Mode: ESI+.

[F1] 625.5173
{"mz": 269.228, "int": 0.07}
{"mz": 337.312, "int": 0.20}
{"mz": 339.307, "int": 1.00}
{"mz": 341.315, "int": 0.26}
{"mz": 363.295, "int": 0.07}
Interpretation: Composition C41H69O4+; not identified further. This scan alone may not settle the call. RT = 951 s

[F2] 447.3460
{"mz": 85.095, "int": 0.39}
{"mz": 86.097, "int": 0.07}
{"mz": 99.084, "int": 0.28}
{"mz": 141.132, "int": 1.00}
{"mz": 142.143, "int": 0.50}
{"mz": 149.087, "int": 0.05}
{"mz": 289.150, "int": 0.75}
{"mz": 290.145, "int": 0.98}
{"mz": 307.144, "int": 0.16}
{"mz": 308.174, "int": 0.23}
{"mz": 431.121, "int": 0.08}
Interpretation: Tentative composition C28H47O4+. This scan alone may not settle the call. Much of the strong signal is not assigned to this ion. RT = 952 s

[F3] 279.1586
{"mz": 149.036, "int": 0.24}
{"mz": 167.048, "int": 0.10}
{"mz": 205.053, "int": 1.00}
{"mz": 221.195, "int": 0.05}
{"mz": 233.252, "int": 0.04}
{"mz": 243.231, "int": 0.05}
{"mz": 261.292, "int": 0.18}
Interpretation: Composition C16H23O4+; not identified further. This scan alone may not settle the call. Much of the strong signal is not assigned to this ion. RT = 953 s

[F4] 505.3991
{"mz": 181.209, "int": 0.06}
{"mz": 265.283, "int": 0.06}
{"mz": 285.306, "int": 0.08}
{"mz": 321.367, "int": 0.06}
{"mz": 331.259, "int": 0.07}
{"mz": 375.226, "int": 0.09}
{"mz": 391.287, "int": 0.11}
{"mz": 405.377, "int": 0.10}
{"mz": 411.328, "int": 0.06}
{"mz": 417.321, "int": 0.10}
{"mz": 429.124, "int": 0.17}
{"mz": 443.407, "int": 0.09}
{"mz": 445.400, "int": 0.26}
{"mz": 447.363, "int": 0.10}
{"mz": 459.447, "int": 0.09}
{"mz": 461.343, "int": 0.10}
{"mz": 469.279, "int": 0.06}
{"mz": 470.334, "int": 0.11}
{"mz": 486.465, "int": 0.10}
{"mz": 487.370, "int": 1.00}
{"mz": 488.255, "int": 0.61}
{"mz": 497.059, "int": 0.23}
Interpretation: Tentative composition C30H53N2O4+. This scan alone may not settle the call. RT = 956 s

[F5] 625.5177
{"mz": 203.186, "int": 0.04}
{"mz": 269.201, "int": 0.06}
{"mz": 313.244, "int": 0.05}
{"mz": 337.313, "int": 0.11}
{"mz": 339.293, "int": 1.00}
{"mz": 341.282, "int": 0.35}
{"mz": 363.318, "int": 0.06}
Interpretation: Composition C41H69O4+; not identified further. This scan alone may not settle the call. RT = 959 s

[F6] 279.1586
{"mz": 95.085, "int": 0.07} C7H11+
{"mz": 109.101, "int": 0.04} C8H13+
{"mz": 123.080, "int": 0.04} C8H11O+
{"mz": 137.096, "int": 0.11} C9H13O+
{"mz": 149.023, "int": 1.00} C8H5O3+
{"mz": 261.150, "int": 0.04}
{"mz": 261.218, "int": 0.05}
{"mz": 279.158, "int": 0.40} C16H23O4+ precursor
Interpretation: Likely formula C16H22O4 ([M+H]+, ion C16H23O4+). Likely class: Benzene and substituted derivatives. Confidence 0.96. RT = 962 s.
Structure candidates for C16H22O4 [M+H]+, most likely first: Dibutyl phthalate, CCCCOC(=O)c1ccccc1C(=O)OCCCC, p=0.30; Diisobutyl phthalate, CC(C)COC(=O)c1ccccc1C(=O)OCC(C)C, p=0.07; MEHP, CCCCC(CC)COC(=O)c1ccccc1C(=O)O, p=0.05; not listed, p=0.58

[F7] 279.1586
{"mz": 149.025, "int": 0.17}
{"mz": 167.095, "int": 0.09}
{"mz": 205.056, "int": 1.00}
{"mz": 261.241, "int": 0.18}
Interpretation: Composition C16H23O4+; not identified further. This scan alone may not settle the call. Much of the strong signal is not assigned to this ion. RT = 962 s

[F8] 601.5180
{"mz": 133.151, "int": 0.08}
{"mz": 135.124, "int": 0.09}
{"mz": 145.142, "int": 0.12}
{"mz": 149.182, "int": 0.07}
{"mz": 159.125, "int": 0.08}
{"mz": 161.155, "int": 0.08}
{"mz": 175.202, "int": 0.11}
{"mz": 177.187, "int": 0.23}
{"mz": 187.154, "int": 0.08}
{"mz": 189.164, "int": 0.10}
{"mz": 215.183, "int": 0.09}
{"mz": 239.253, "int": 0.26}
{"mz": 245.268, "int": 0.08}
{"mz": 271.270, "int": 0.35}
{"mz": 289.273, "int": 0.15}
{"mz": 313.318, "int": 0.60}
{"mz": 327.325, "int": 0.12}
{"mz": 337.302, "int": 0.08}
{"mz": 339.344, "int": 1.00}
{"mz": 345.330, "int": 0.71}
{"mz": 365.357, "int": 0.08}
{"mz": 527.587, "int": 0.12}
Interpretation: Composition C39H69O4+; not identified further. This scan alone may not settle the call. Much of the strong signal is not assigned to this ion. RT = 966 s

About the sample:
Source: Homo sapiens
MS platform: LTQ Orbitrap Velos
Sample: extract: chloroform/methanol lipid phase (MPLEx); treatment: mock infection (no virus); time: 72 h; method: lipidomics LC-MS/MS positive mode, LTQ Orbitrap Velos; material: hepatocarcinoma cell line cells
Project: Hepatocarcinoma cell line Lipidome response to Ebola (GNPS)
MassIVE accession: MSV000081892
